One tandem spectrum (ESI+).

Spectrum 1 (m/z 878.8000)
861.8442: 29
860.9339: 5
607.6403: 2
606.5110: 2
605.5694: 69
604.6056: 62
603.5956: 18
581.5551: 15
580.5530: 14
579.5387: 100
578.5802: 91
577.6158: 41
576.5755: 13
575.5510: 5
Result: Tentative composition C55H106NO6+. What was isolated is the M+2 isotope of that ion. tR 28.4 min.

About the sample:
Mass spectrometer: LTQ Velos ETD
Study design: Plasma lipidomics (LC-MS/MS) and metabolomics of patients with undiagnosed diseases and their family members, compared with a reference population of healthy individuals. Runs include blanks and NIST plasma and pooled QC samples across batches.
Run type: pooled QC
Method: LC-MS/MS lipidomics, positive mode
Title: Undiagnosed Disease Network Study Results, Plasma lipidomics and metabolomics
